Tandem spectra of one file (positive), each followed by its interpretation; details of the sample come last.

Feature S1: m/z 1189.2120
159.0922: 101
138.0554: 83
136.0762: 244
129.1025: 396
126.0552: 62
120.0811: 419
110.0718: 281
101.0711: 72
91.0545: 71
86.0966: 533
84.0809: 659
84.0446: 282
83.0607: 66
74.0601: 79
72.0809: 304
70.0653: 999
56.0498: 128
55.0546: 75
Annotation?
Fragments with one fitting formula: 136.0762 C8H10NO+, 120.0811 C8H10N+, 101.0711 C4H9N2O+, 91.0545 C7H7+, 86.0966 C5H12N+, 84.0809 C5H10N+, 84.0446 C4H6NO+, 83.0607 C4H7N2+, 74.0601 C3H8NO+, 72.0809 C4H10N+, 70.0653 C4H8N+, 56.0498 C3H6N+, 55.0546 C4H7+. Possible markers: 136.0762 (tyrosine immonium), 120.0811 (phenylalanine immonium), 86.0966 (leucine or isoleucine immonium). Elutes at 5.2 min.

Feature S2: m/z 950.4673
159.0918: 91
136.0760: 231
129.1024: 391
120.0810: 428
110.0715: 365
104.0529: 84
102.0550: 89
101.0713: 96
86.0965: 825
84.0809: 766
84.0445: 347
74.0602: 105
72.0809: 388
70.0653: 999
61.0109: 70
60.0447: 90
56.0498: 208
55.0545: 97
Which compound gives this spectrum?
Fragments with one fitting formula: 159.0918 C10H11N2+, 120.0810 C8H10N+, 102.0550 C4H8NO2+, 101.0713 C4H9N2O+, 86.0965 C5H12N+, 84.0809 C5H10N+, 84.0445 C4H6NO+, 74.0602 C3H8NO+, 72.0809 C4H10N+, 70.0653 C4H8N+, 60.0447 C2H6NO+, 56.0498 C3H6N+, 55.0545 C4H7+. Possible markers: 120.0810 (phenylalanine immonium), 86.0965 (leucine or isoleucine immonium), 84.0809 (lysine or pipecolate immonium). Elutes at 5.2 min.

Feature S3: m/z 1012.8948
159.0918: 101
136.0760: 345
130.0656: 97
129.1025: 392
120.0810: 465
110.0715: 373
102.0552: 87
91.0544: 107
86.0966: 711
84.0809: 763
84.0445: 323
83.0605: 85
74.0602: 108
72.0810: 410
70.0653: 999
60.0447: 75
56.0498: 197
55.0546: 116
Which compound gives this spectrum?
Fragments with one fitting formula: 159.0918 C10H11N2+, 130.0656 C9H8N+, 120.0810 C8H10N+, 102.0552 C4H8NO2+, 91.0544 C7H7+, 86.0966 C5H12N+, 84.0809 C5H10N+, 84.0445 C4H6NO+, 83.0605 C4H7N2+, 74.0602 C3H8NO+, 72.0810 C4H10N+, 70.0653 C4H8N+, 60.0447 C2H6NO+, 56.0498 C3H6N+, 55.0546 C4H7+. Possible markers: 120.0810 (phenylalanine immonium), 86.0966 (leucine or isoleucine immonium), 84.0809 (lysine or pipecolate immonium). Elutes at 5.2 min.

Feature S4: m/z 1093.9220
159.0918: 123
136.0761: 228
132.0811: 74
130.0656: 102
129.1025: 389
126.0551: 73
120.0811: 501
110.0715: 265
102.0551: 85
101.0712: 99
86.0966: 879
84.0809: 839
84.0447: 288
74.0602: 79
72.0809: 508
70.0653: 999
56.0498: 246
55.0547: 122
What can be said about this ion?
Fragments with one fitting formula: 159.0918 C10H11N2+, 132.0811 C9H10N+, 130.0656 C9H8N+, 120.0811 C8H10N+, 102.0551 C4H8NO2+, 101.0712 C4H9N2O+, 86.0966 C5H12N+, 84.0809 C5H10N+, 84.0447 C4H6NO+, 74.0602 C3H8NO+, 72.0809 C4H10N+, 70.0653 C4H8N+, 56.0498 C3H6N+, 55.0547 C4H7+. Possible markers: 120.0811 (phenylalanine immonium), 86.0966 (leucine or isoleucine immonium), 84.0809 (lysine or pipecolate immonium). Elutes at 5.2 min.

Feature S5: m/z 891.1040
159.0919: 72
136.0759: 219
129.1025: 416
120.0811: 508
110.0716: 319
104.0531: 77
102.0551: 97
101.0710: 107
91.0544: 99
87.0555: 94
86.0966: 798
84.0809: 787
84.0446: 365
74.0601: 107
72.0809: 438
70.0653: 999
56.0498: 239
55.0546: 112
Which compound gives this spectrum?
Fragments with one fitting formula: 159.0919 C10H11N2+, 120.0811 C8H10N+, 102.0551 C4H8NO2+, 101.0710 C4H9N2O+, 91.0544 C7H7+, 87.0555 C3H7N2O+, 86.0966 C5H12N+, 84.0809 C5H10N+, 84.0446 C4H6NO+, 74.0601 C3H8NO+, 72.0809 C4H10N+, 70.0653 C4H8N+, 56.0498 C3H6N+, 55.0546 C4H7+. Possible markers: 120.0811 (phenylalanine immonium), 86.0966 (leucine or isoleucine immonium), 84.0809 (lysine or pipecolate immonium). Elutes at 5.2 min.

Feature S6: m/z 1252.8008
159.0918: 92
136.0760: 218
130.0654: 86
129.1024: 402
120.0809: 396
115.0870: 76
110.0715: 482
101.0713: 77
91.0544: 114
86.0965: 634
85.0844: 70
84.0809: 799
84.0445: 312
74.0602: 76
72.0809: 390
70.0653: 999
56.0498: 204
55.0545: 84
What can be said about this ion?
Fragments with one fitting formula: 159.0918 C10H11N2+, 130.0654 C9H8N+, 120.0809 C8H10N+, 115.0870 C5H11N2O+, 101.0713 C4H9N2O+, 91.0544 C7H7+, 86.0965 C5H12N+, 84.0809 C5H10N+, 84.0445 C4H6NO+, 74.0602 C3H8NO+, 72.0809 C4H10N+, 70.0653 C4H8N+, 56.0498 C3H6N+, 55.0545 C4H7+. Possible markers: 120.0809 (phenylalanine immonium), 86.0965 (leucine or isoleucine immonium), 84.0809 (lysine or pipecolate immonium). Elutes at 5.2 min.

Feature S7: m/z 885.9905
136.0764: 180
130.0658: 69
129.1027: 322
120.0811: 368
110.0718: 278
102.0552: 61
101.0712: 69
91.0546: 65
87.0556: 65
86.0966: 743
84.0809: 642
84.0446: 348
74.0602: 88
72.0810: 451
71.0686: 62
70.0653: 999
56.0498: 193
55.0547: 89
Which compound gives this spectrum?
Fragments with one fitting formula: 136.0764 C8H10NO+, 130.0658 C9H8N+, 120.0811 C8H10N+, 102.0552 C4H8NO2+, 101.0712 C4H9N2O+, 91.0546 C7H7+, 87.0556 C3H7N2O+, 86.0966 C5H12N+, 84.0809 C5H10N+, 84.0446 C4H6NO+, 74.0602 C3H8NO+, 72.0810 C4H10N+, 70.0653 C4H8N+, 56.0498 C3H6N+, 55.0547 C4H7+. Possible markers: 136.0764 (tyrosine immonium), 120.0811 (phenylalanine immonium), 86.0966 (leucine or isoleucine immonium). Elutes at 5.2 min.

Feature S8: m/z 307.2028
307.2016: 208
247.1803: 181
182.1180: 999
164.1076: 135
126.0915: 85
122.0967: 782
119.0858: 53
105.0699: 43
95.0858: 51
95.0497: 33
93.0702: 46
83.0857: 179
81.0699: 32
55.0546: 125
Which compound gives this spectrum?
Ion formula probably C17H27N2O3+. Elutes at 5.3 min.
Assigned peaks: m/z 307.2016 precursor; m/z 247.1803 C15H23N2O+ (loss of C2H4O2); m/z 182.1180 C10H16NO2+ (loss of C7H11NO); m/z 164.1076 C10H14NO+ (loss of C7H13NO2); m/z 126.0915 C7H12NO+ (loss of C10H15NO2); m/z 122.0967 C8H12N+ (loss of C9H15NO3); m/z 119.0858 C9H11+ (loss of C8H16N2O3); m/z 105.0699 C8H9+; m/z 95.0858 C7H11+; m/z 93.0702 C7H9+; m/z 83.0857 C6H11+; m/z 55.0546 C4H7+

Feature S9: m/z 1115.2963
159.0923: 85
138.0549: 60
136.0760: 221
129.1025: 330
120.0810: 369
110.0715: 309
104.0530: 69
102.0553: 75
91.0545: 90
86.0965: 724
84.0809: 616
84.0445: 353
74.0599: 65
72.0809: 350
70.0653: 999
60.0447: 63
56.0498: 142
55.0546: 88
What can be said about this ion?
Fragments with one fitting formula: 120.0810 C8H10N+, 102.0553 C4H8NO2+, 91.0545 C7H7+, 86.0965 C5H12N+, 84.0809 C5H10N+, 84.0445 C4H6NO+, 74.0599 C3H8NO+, 72.0809 C4H10N+, 70.0653 C4H8N+, 60.0447 C2H6NO+, 56.0498 C3H6N+, 55.0546 C4H7+. Possible markers: 120.0810 (phenylalanine immonium), 86.0965 (leucine or isoleucine immonium), 84.0809 (lysine or pipecolate immonium). Elutes at 5.3 min.

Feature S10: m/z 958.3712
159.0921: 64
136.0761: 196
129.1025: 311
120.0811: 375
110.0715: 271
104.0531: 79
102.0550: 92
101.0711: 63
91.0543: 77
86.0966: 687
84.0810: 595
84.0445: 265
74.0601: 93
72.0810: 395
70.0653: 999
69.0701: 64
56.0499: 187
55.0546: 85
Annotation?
Fragments with one fitting formula: 159.0921 C10H11N2+, 120.0811 C8H10N+, 102.0550 C4H8NO2+, 101.0711 C4H9N2O+, 91.0543 C7H7+, 86.0966 C5H12N+, 84.0810 C5H10N+, 84.0445 C4H6NO+, 74.0601 C3H8NO+, 72.0810 C4H10N+, 70.0653 C4H8N+, 69.0701 C5H9+, 56.0499 C3H6N+, 55.0546 C4H7+. Possible markers: 120.0811 (phenylalanine immonium), 86.0966 (leucine or isoleucine immonium), 84.0810 (lysine or pipecolate immonium). Elutes at 5.3 min.

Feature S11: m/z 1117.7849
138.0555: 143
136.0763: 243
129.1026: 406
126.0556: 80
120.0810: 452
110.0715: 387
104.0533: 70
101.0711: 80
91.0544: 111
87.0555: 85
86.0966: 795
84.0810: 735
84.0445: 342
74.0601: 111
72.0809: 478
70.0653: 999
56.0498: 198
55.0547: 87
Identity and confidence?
Fragments with one fitting formula: 138.0555 C7H8NO2+, 136.0763 C8H10NO+, 126.0556 C6H8NO2+, 120.0810 C8H10N+, 101.0711 C4H9N2O+, 91.0544 C7H7+, 87.0555 C3H7N2O+, 86.0966 C5H12N+, 84.0810 C5H10N+, 84.0445 C4H6NO+, 74.0601 C3H8NO+, 72.0809 C4H10N+, 70.0653 C4H8N+, 56.0498 C3H6N+, 55.0547 C4H7+. Possible markers: 136.0763 (tyrosine immonium), 120.0810 (phenylalanine immonium), 86.0966 (leucine or isoleucine immonium). Elutes at 5.3 min.

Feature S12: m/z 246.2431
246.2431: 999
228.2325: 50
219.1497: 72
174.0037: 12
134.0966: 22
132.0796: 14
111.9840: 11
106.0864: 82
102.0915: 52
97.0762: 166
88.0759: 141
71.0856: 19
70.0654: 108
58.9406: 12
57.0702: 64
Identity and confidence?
Ion formula C14H32NO2+; adduct and structure open. Elutes at 5.3 min.
Assigned peaks: m/z 246.2431 precursor; m/z 228.2325 C14H30NO+ (loss of H2O); m/z 71.0856 C5H11+ (loss of C9H21NO2); m/z 57.0702 C4H9+ (loss of C10H23NO2)

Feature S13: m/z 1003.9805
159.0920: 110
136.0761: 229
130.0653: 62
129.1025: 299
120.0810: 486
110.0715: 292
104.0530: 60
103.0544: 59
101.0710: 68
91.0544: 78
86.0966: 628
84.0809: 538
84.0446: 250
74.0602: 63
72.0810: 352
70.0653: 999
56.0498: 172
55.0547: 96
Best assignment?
Fragments with one fitting formula: 159.0920 C10H11N2+, 130.0653 C9H8N+, 120.0810 C8H10N+, 103.0544 C8H7+, 101.0710 C4H9N2O+, 91.0544 C7H7+, 86.0966 C5H12N+, 84.0809 C5H10N+, 84.0446 C4H6NO+, 74.0602 C3H8NO+, 72.0810 C4H10N+, 70.0653 C4H8N+, 56.0498 C3H6N+, 55.0547 C4H7+. Possible markers: 120.0810 (phenylalanine immonium), 86.0966 (leucine or isoleucine immonium), 84.0809 (lysine or pipecolate immonium). Elutes at 5.3 min.

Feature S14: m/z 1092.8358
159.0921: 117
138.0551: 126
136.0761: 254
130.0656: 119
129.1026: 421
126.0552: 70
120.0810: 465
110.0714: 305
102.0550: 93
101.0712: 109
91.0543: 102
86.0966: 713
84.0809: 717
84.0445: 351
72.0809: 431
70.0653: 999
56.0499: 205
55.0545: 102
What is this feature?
Fragments with one fitting formula: 159.0921 C10H11N2+, 130.0656 C9H8N+, 120.0810 C8H10N+, 102.0550 C4H8NO2+, 101.0712 C4H9N2O+, 91.0543 C7H7+, 86.0966 C5H12N+, 84.0809 C5H10N+, 84.0445 C4H6NO+, 72.0809 C4H10N+, 70.0653 C4H8N+, 56.0499 C3H6N+, 55.0545 C4H7+. Possible markers: 120.0810 (phenylalanine immonium), 86.0966 (leucine or isoleucine immonium), 84.0809 (lysine or pipecolate immonium). Elutes at 5.3 min.

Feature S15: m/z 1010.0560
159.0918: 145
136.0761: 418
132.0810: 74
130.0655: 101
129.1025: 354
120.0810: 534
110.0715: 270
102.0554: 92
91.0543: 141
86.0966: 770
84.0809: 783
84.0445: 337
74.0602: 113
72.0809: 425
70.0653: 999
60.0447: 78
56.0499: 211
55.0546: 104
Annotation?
Fragments with one fitting formula: 159.0918 C10H11N2+, 132.0810 C9H10N+, 130.0655 C9H8N+, 120.0810 C8H10N+, 102.0554 C4H8NO2+, 91.0543 C7H7+, 86.0966 C5H12N+, 84.0809 C5H10N+, 84.0445 C4H6NO+, 74.0602 C3H8NO+, 72.0809 C4H10N+, 70.0653 C4H8N+, 60.0447 C2H6NO+, 56.0499 C3H6N+, 55.0546 C4H7+. Possible markers: 120.0810 (phenylalanine immonium), 86.0966 (leucine or isoleucine immonium), 84.0809 (lysine or pipecolate immonium). Elutes at 5.3 min.

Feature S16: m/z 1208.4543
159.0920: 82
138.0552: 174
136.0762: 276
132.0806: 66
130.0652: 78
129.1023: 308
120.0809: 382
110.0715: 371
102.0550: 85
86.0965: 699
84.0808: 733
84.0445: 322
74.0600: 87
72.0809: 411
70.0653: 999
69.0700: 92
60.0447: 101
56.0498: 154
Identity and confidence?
Fragments with one fitting formula: 159.0920 C10H11N2+, 136.0762 C8H10NO+, 132.0806 C9H10N+, 130.0652 C9H8N+, 120.0809 C8H10N+, 102.0550 C4H8NO2+, 86.0965 C5H12N+, 84.0808 C5H10N+, 84.0445 C4H6NO+, 74.0600 C3H8NO+, 72.0809 C4H10N+, 70.0653 C4H8N+, 69.0700 C5H9+, 60.0447 C2H6NO+, 56.0498 C3H6N+. Possible markers: 136.0762 (tyrosine immonium), 120.0809 (phenylalanine immonium), 86.0965 (leucine or isoleucine immonium). Elutes at 5.3 min.

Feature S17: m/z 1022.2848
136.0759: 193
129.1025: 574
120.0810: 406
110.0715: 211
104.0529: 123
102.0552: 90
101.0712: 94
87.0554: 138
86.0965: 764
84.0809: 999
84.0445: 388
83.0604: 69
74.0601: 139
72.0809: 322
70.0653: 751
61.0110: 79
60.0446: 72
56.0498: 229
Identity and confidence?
Fragments with one fitting formula: 120.0810 C8H10N+, 102.0552 C4H8NO2+, 101.0712 C4H9N2O+, 87.0554 C3H7N2O+, 86.0965 C5H12N+, 84.0809 C5H10N+, 84.0445 C4H6NO+, 83.0604 C4H7N2+, 74.0601 C3H8NO+, 72.0809 C4H10N+, 70.0653 C4H8N+, 60.0446 C2H6NO+, 56.0498 C3H6N+. Possible markers: 120.0810 (phenylalanine immonium), 86.0965 (leucine or isoleucine immonium), 84.0809 (lysine or pipecolate immonium). Elutes at 5.3 min.

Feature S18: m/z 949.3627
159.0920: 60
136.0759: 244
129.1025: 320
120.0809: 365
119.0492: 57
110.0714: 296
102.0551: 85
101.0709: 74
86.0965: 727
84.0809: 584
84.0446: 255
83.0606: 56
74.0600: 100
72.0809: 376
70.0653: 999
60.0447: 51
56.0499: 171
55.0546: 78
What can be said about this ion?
Fragments with one fitting formula: 159.0920 C10H11N2+, 120.0809 C8H10N+, 102.0551 C4H8NO2+, 101.0709 C4H9N2O+, 86.0965 C5H12N+, 84.0809 C5H10N+, 84.0446 C4H6NO+, 83.0606 C4H7N2+, 74.0600 C3H8NO+, 72.0809 C4H10N+, 70.0653 C4H8N+, 60.0447 C2H6NO+, 56.0499 C3H6N+, 55.0546 C4H7+. Possible markers: 120.0809 (phenylalanine immonium), 86.0965 (leucine or isoleucine immonium), 84.0809 (lysine or pipecolate immonium). Elutes at 5.3 min.

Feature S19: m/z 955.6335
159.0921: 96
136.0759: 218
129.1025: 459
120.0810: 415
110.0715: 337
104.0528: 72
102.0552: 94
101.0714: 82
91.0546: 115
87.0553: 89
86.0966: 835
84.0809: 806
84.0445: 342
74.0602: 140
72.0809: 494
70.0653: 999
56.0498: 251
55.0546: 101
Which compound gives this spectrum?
Fragments with one fitting formula: 159.0921 C10H11N2+, 120.0810 C8H10N+, 102.0552 C4H8NO2+, 101.0714 C4H9N2O+, 91.0546 C7H7+, 87.0553 C3H7N2O+, 86.0966 C5H12N+, 84.0809 C5H10N+, 84.0445 C4H6NO+, 74.0602 C3H8NO+, 72.0809 C4H10N+, 70.0653 C4H8N+, 56.0498 C3H6N+, 55.0546 C4H7+. Possible markers: 120.0810 (phenylalanine immonium), 86.0966 (leucine or isoleucine immonium), 84.0809 (lysine or pipecolate immonium). Elutes at 5.3 min.

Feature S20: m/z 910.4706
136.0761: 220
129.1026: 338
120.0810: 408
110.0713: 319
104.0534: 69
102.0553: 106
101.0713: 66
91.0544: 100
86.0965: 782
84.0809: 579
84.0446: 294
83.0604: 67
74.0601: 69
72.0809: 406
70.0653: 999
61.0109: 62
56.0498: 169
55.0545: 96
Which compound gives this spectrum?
Fragments with one fitting formula: 120.0810 C8H10N+, 102.0553 C4H8NO2+, 101.0713 C4H9N2O+, 91.0544 C7H7+, 86.0965 C5H12N+, 84.0809 C5H10N+, 84.0446 C4H6NO+, 83.0604 C4H7N2+, 74.0601 C3H8NO+, 72.0809 C4H10N+, 70.0653 C4H8N+, 56.0498 C3H6N+, 55.0545 C4H7+. Possible markers: 120.0810 (phenylalanine immonium), 86.0965 (leucine or isoleucine immonium), 84.0809 (lysine or pipecolate immonium). Elutes at 5.3 min.

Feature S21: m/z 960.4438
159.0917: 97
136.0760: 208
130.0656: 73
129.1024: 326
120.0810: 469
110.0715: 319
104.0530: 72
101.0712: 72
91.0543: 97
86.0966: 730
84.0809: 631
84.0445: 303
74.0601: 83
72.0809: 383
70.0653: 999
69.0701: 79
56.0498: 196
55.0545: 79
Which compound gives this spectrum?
Fragments with one fitting formula: 159.0917 C10H11N2+, 130.0656 C9H8N+, 120.0810 C8H10N+, 101.0712 C4H9N2O+, 91.0543 C7H7+, 86.0966 C5H12N+, 84.0809 C5H10N+, 84.0445 C4H6NO+, 74.0601 C3H8NO+, 72.0809 C4H10N+, 70.0653 C4H8N+, 69.0701 C5H9+, 56.0498 C3H6N+, 55.0545 C4H7+. Possible markers: 120.0810 (phenylalanine immonium), 86.0966 (leucine or isoleucine immonium), 84.0809 (lysine or pipecolate immonium). Elutes at 5.3 min.

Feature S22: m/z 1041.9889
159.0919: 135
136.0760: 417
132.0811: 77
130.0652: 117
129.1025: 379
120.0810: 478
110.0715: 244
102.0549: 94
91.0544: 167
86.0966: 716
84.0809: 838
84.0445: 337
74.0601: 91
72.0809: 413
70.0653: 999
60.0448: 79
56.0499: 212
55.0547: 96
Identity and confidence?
Fragments with one fitting formula: 159.0919 C10H11N2+, 132.0811 C9H10N+, 130.0652 C9H8N+, 120.0810 C8H10N+, 102.0549 C4H8NO2+, 91.0544 C7H7+, 86.0966 C5H12N+, 84.0809 C5H10N+, 84.0445 C4H6NO+, 74.0601 C3H8NO+, 72.0809 C4H10N+, 70.0653 C4H8N+, 60.0448 C2H6NO+, 56.0499 C3H6N+, 55.0547 C4H7+. Possible markers: 120.0810 (phenylalanine immonium), 91.0544 (benzyl or tropylium), 86.0966 (leucine or isoleucine immonium). Elutes at 5.3 min.

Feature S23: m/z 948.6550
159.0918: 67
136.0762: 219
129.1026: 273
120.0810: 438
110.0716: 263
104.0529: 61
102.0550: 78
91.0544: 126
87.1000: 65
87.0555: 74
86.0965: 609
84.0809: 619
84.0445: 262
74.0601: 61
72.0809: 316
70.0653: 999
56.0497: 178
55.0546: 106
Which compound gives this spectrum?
Fragments with one fitting formula: 159.0918 C10H11N2+, 136.0762 C8H10NO+, 120.0810 C8H10N+, 102.0550 C4H8NO2+, 91.0544 C7H7+, 87.0555 C3H7N2O+, 86.0965 C5H12N+, 84.0809 C5H10N+, 84.0445 C4H6NO+, 74.0601 C3H8NO+, 72.0809 C4H10N+, 70.0653 C4H8N+, 56.0497 C3H6N+, 55.0546 C4H7+. Possible markers: 136.0762 (tyrosine immonium), 120.0810 (phenylalanine immonium), 86.0965 (leucine or isoleucine immonium). Elutes at 5.3 min.

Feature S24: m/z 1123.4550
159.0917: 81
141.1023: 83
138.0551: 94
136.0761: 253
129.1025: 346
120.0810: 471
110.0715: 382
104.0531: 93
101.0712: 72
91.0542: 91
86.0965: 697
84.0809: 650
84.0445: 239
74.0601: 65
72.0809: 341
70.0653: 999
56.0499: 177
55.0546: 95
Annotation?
Fragments with one fitting formula: 159.0917 C10H11N2+, 120.0810 C8H10N+, 101.0712 C4H9N2O+, 91.0542 C7H7+, 86.0965 C5H12N+, 84.0809 C5H10N+, 84.0445 C4H6NO+, 74.0601 C3H8NO+, 72.0809 C4H10N+, 70.0653 C4H8N+, 56.0499 C3H6N+, 55.0546 C4H7+. Possible markers: 120.0810 (phenylalanine immonium), 86.0965 (leucine or isoleucine immonium), 84.0809 (lysine or pipecolate immonium). Elutes at 5.3 min.

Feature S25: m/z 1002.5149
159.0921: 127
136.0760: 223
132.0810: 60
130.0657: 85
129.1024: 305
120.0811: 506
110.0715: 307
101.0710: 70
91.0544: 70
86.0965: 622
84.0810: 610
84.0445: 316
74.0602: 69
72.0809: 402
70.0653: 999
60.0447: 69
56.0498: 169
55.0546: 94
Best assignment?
Fragments with one fitting formula: 159.0921 C10H11N2+, 132.0810 C9H10N+, 130.0657 C9H8N+, 120.0811 C8H10N+, 101.0710 C4H9N2O+, 91.0544 C7H7+, 86.0965 C5H12N+, 84.0810 C5H10N+, 84.0445 C4H6NO+, 74.0602 C3H8NO+, 72.0809 C4H10N+, 70.0653 C4H8N+, 60.0447 C2H6NO+, 56.0498 C3H6N+, 55.0546 C4H7+. Possible markers: 120.0811 (phenylalanine immonium), 86.0965 (leucine or isoleucine immonium), 84.0810 (lysine or pipecolate immonium). Elutes at 5.3 min.

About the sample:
Sample origin: Mus musculus
MS platform: Q Exactive
This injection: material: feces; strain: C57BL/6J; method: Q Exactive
Data set: Hyperglycemic Gut Antibiotic Resilience
Accession: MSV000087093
